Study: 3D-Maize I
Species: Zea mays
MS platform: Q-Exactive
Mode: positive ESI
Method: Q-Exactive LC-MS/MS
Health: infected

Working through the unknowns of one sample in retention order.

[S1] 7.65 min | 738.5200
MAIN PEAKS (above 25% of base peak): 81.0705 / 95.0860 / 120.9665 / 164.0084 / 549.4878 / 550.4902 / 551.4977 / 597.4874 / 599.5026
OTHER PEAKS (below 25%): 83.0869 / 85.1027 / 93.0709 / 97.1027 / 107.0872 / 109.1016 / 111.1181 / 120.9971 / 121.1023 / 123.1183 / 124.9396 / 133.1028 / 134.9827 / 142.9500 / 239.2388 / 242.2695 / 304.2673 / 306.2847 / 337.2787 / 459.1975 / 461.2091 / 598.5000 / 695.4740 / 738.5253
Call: By mass alone: 109.1016 C8H13+, 95.0860 C7H11+, 81.0705 C6H9+. No formula scored well. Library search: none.

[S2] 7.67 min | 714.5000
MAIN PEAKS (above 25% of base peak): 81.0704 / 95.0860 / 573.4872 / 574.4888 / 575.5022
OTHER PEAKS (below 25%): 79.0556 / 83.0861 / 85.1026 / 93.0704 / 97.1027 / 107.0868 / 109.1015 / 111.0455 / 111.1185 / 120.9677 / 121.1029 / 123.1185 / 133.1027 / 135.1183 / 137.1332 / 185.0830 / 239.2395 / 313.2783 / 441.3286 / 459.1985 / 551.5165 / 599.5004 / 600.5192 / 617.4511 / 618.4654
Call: By mass alone: 109.1015 C8H13+, 95.0860 C7H11+, 93.0704 C7H9+, 83.0861 C6H11+, 81.0704 C6H9+. No formula scored well. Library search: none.

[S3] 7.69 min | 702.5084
MAIN PEAKS (above 25% of base peak): 95.0860 [C7H11+] / 573.4876 [C37H65O4+] / 574.4907
OTHER PEAKS (below 25%): 79.0552 [C6H7+] / 81.0713 / 85.1025 / 90.9777 / 93.0704 [C7H9+] / 107.0871 / 109.1029 / 121.1031 / 158.9649 / 169.0280 / 226.9553 / 575.5022 [C37H67O4+]
Call: Ion formula probably C38H73NO8P+. Estimated probability 0.68.
Candidates for C38H69O8P [M+NH4]+, with the chance of each: 13% CCC=CCC=CCC=CCCCCCCCC(=O)OC(COC(=O)CCCCCCCCCCCCCCC)COP(=O)(O)OC | 87% none of these
